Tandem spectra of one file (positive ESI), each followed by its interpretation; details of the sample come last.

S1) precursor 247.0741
247.075|100 precursor
229.064|87 C9H13N2O3S+
126.037|70 C6H8NS+
144.048|31 C6H10NOS+
173.074|11 C7H13N2OS+
183.059|9 C8H11N2OS+
100.021|9 C4H6NS+
86.060|8 C4H8NO+
183.076|5 C8H11N2O3+
130.050|5 C5H8NO3+
219.080|5 C8H15N2O3S+
127.021|4 C6H7OS+
229.041|3
128.053|3
201.069|3
Result: Tentative composition C9H15N2O4S+. Class: Carboxylic acids and derivatives. RT 7.1 min.

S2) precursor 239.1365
239.137|100 precursor
102.091|21 C5H12NO+
140.068|21 C5H11NNaO2+
58.065|7 C3H8N+
221.128|4
221.092|4
95.085|3 C7H11+
86.060|2 C4H8NO+
139.085|2
61.993|2
53.002|1 C3HO+
Result: C10H20N2NaO3+; most likely C10H20N2O3 as [M+Na]+. No structure assigned. Class: Carboxylic acids and derivatives. RT 7.0 min.

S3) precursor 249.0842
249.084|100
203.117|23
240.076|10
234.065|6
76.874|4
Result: The ion is C10H14N2NaO4+. Another ion of the same compound would help confirm this. RT 7.3 min.

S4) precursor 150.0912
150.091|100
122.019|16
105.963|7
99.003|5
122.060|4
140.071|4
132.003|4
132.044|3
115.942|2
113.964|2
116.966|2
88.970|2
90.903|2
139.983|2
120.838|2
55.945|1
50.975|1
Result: Tentative composition C9H12NO+. RT 6.9 min.

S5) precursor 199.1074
199.108|100 precursor
181.097|63 C9H13N2O2+
163.086|40 C9H11N2O+
74.096|22 C4H12N+
72.081|19 C4H10N+
151.087|10 C8H11N2O+
100.076|8 C5H10NO+
171.087|6
171.149|4
135.092|4 C8H11N2+
137.071|3 C7H9N2O+
133.076|2
121.076|2
Result: [M+H]+ of C9H14N2O3; best candidate, uncertain: 2-Methyl-3-(2',3',4'-trihydroxybutyl)pyrazine, Cc1nccnc1CC(O)C(O)CO. RT 7.0 min.
Chance of each structure for C9H14N2O3 [M+H]+: 53% 2-Methyl-3-(2',3',4'-trihydroxybutyl)pyrazine, Cc1nccnc1CC(O)C(O)CO; 9% 4-(6-methylpyrazin-2-yl)butane-1,2,3-triol, Cc1cncc(CC(O)C(O)CO)n1; 38% other

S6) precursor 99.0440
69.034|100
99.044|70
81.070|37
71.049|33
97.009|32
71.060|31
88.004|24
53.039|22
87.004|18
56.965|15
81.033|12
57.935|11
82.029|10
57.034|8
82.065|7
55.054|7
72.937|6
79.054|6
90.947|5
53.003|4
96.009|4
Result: The ion is C5H7O2+. May be an in-source fragment. RT 7.2 min.

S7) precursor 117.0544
69.033|100 C4H5O+
73.028|63 C3H5O2+
57.935|49
71.049|35 C4H7O+
117.057|32
99.044|20 C5H7O2+
71.068|20
72.044|18
81.033|14 C5H5O+
57.034|12 C3H5O+
74.938|11
75.935|10
53.039|10 C4H5+
92.079|9
80.945|9
93.946|7
50.987|6
56.965|6
70.065|6
Result: C5H9O3+; most likely C5H8O3 as [M+H]+. No structure assigned. RT 7.2 min.

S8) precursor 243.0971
127.050|100 C5H7N2O2+
197.128|50
117.054|20 C5H9O3+
225.123|17
179.118|13
99.044|8 C5H7O2+
207.112|7
126.091|7 C7H12NO+
81.033|4
189.103|4
Result: Likely Thymidine, Cc1cn(C2CC(O)C(CO)O2)c(=O)[nH]c1=O (C10H14N2O5, [M+H]+). Class: Pyrimidine nucleosides. RT 7.2 min.
Chance of each structure for C10H14N2O5 [M+H]+: 80% Thymidine, Cc1cn(C2CC(O)C(CO)O2)c(=O)[nH]c1=O; 4% CC=C1C(=O)NC(=O)N1C1CC(O)C(CO)O1; 16% other

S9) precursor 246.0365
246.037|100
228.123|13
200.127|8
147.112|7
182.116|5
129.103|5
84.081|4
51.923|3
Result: Tentative composition C10H9NNaO5+. Another ion of the same compound would help confirm this. RT 7.0 min.

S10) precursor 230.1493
230.150|100 precursor
138.103|45 C7H12N3+
212.111|13
86.060|6 C4H8NO+
212.092|4
194.081|4
70.065|4 C4H8N+
117.055|3 C5H9O3+
98.060|3 C5H8NO+
140.090|3
189.007|2
87.062|2
207.259|2
Result: Tentative composition C10H20N3O3+. Another ion of the same compound would help confirm this. RT 6.9 min.

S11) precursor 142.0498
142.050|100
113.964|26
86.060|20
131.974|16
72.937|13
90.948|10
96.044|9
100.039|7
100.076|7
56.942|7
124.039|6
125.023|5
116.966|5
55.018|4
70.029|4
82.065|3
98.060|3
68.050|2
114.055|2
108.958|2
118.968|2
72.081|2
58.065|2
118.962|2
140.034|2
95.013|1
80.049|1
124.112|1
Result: Tentative composition C6H8NO3+. RT 6.8 min.

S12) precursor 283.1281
74.060|100 C3H8NO+
182.081|85 C9H12NO3+
265.130|38
70.065|31 C4H8N+
237.123|21 C12H17N2O3+
136.076|17 C8H10NO+
165.054|16 C9H9O3+
112.087|16
167.056|12
248.102|8
134.096|7 C9H12N+
56.050|5 C3H6N+
204.112|5
162.091|4 C10H12NO+
206.082|4 C11H12NO3+
58.065|4
221.140|3
205.096|3
Result: [M+H]+ of C13H18N2O5; probably Thr-Tyr, CC(O)C(N)C(=O)NC(Cc1ccc(O)cc1)C(=O)O or a near isomer. Class: Carboxylic acids and derivatives. RT 6.9 min.
Chance of each structure for C13H18N2O5 [M+H]+: 72% Thr-Tyr, CC(O)C(N)C(=O)NC(Cc1ccc(O)cc1)C(=O)O; 28% other

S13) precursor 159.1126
86.060|100 C4H8NO+
159.113|74 precursor
101.060|74 C5H9O2+
127.086|25 C6H11N2O+
118.086|11 C5H12NO2+
55.935|10
112.063|10
70.065|10 C4H8N+
131.118|9 C6H15N2O+
113.071|9 C5H9N2O+
146.961|8
128.951|8
129.066|7 C5H9N2O2+
100.076|5 C5H10NO+
135.945|5
153.956|4
144.089|4
98.060|4
Result: C7H15N2O2+; most likely C7H14N2O2 as [M+H]+. No structure assigned. RT 7.0 min.

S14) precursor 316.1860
116.070|100 C5H10NO2+
173.128|42 C8H17N2O2+
201.123|37 C9H17N2O3+
72.081|23 C4H10N+
217.119|13 C9H17N2O4+
128.107|12 C7H14NO+
70.065|9 C4H8N+
227.103|5 C10H15N2O4+
298.138|5
270.142|5
298.175|4
97.017|4
155.117|4
303.996|3
Result: Tentatively Thr-Val-Pro, CC(C)C(NC(=O)C(N)C(C)O)C(=O)N1CCCC1C(=O)O or a related isomer (C14H25N3O5, [M+H]+). Class: Carboxylic acids and derivatives. RT 7.3 min.
Chance of each structure for C14H25N3O5 [M+H]+: 24% Thr-Val-Pro, CC(C)C(NC(=O)C(N)C(C)O)C(=O)N1CCCC1C(=O)O; 9% Val-Thr-Pro, CC(C)C(N)C(=O)NC(C(=O)N1CCCC1C(=O)O)C(C)O; 67% other

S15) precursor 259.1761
259.177|100 precursor
213.159|17
84.081|14 C5H10N+
172.097|12 C8H14NO3+
203.150|7 C8H19N4O2+
126.092|7 C7H12NO+
115.087|6 C5H11N2O+
215.140|4
70.065|3 C4H8N+
180.098|3
147.853|3
Result: Tentative composition C11H23N4O3+. This scan alone may not settle the call. RT 6.9 min.

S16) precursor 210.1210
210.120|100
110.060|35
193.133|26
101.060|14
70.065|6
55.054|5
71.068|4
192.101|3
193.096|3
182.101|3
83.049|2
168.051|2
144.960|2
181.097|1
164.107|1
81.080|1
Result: Low-mass fragments fit 101.060 C5H9O2+, 83.049 C5H7O+, 70.065 C4H8N+, 55.054 C4H7+. RT 7.2 min.

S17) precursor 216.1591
216.159|100 precursor
198.148|10 C11H20NO2+
170.081|9
170.117|9 C9H16NO2+
198.112|7
98.096|4 C6H12N+
198.075|4
116.011|3
Result: C11H22NO3+; most likely C11H21NO3 as [M+H]+. No structure assigned. RT 6.9 min.

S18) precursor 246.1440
212.091|100
166.086|63 C9H12NO2+
187.107|62 C8H15N2O3+
246.145|55 precursor
229.118|47 C10H17N2O4+
87.056|31
141.102|30 C7H13N2O+
200.139|29 C9H18N3O2+
132.102|20 C6H14NO2+
86.097|18
183.113|10 C9H15N2O2+
155.118|7 C8H15N2O+
169.097|6 C8H13N2O2+
69.071|5
98.025|4
228.135|4
124.039|4
110.024|4
Result: C10H20N3O4+; most likely C10H19N3O4 as [M+H]+. No structure assigned. Class: Carboxylic acids and derivatives. RT 7.2 min.
Chance of each structure for C10H19N3O4 [M+H]+: 18% Asparaginyl-Isoleucine, CCC(C)C(NC(=O)C(N)CC(N)=O)C(=O)O; 4% Asn-Leu, CC(C)CC(NC(=O)C(N)CC(N)=O)C(=O)O; 78% other

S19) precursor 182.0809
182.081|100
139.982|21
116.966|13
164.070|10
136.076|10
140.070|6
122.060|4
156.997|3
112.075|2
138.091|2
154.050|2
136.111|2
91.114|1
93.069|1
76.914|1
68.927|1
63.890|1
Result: Tentative composition C9H12NO3+. RT 7.2 min.

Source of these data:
Organism or sample type: Homo sapiens
Preparation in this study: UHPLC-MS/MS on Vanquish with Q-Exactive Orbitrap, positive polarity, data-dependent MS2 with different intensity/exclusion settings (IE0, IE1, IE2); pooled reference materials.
This injection: treatment: omnivore diet; method: LC-MS/MS positive, data-dependent MS2 setting IE0; material: stool; extract: lyophilized
Study: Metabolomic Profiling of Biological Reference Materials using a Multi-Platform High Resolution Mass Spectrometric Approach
